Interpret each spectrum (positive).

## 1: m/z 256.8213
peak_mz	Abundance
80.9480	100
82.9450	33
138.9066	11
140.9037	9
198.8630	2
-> Likely inorganic or metal-containing ion. Estimated probability 0.80. RT 1.1 min.

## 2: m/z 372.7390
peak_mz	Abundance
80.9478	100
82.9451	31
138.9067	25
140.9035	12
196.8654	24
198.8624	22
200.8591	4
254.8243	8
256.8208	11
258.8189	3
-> Likely inorganic or metal-containing ion. Estimated probability 0.80. RT 1.2 min.

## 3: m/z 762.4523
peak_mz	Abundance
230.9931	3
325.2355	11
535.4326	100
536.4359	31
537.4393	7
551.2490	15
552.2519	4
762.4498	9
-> Tentatively the lipid SQDG 28:0 (C37H70O12S, [M+Na]+). What was isolated is the M+1 isotope of that ion. Estimated probability 0.61. RT 19.8 min.

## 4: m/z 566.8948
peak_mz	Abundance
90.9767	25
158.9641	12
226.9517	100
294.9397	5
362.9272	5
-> Likely inorganic or metal-containing ion. Estimated probability 0.80. RT 21.2 min.

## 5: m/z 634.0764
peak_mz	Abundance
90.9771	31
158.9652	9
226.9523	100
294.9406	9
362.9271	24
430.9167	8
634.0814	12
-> Likely inorganic or metal-containing ion. Estimated probability 0.80. RT 21.7 min.

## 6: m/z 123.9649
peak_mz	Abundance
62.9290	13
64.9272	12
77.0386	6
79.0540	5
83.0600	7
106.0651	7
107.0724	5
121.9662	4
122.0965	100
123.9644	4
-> No confident match or formula. RT 23.4 min.

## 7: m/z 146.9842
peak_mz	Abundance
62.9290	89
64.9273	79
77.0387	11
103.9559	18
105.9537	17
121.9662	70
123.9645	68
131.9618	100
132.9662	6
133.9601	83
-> Likely inorganic or metal-containing ion. Estimated probability 0.80. RT 24.2 min.

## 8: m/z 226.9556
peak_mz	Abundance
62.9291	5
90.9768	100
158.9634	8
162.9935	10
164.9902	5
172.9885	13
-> Likely inorganic or metal-containing ion. Estimated probability 0.80. RT 25.2 min.

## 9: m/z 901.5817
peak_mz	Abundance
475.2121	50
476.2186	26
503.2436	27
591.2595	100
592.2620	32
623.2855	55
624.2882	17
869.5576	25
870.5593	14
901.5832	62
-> Ion formula probably C56H77N4O6+. Estimated probability 0.53. RT 25.4 min.
Assigned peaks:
  m/z 476.2186 C27H30N3O5+
  m/z 591.2595 C35H35N4O5+
  m/z 623.2855 C36H39N4O6+
  m/z 869.5576 C55H73N4O5+ (CH4O lost)
  m/z 901.5832 C56H77N4O6+ (precursor)
Chance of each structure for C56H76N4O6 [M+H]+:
  C=CC1=C(C)C2=NC1=CC1=NC(=CC3=C(C)C4=C(O)C(OC)(C(=O)OC)C(=C5NC(=C2)C(C)C5CCC(=O)OCC=C(C)CCCC(C)CCCC(C)CCCC(C)C)C4=N3)C(CC)=C1C 0.08
  CCC1=C(C)C2=NC1=CC1=C(C)C3=C(O)C(C(=O)OC)C(=C4NC(=CC5=NC(=C2)C(C(C)=O)=C5C)C(C)C4CCC(=O)OCCC=C(C)CCCC(C)CCCC(C)CCCC(C)C)C3=N1 0.05
  none of these 0.87

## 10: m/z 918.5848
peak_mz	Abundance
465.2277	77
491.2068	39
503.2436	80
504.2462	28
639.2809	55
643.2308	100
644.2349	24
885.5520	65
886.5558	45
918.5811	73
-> Ion formula probably C56H77N4O7+. What was isolated is the M+1 isotope of that ion. Estimated probability 0.69. RT 25.7 min.

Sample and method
Organism or sample type: Pseudo-nitzschia multistriata
Instrument: Bruker Daltonics maXis series
Medium: artificial sea water
Material: cell pellet endo-metabolites
Dataset: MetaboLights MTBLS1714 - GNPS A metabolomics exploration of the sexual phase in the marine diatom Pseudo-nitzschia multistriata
Keywords: GNPS Metabolomics MetaboLights
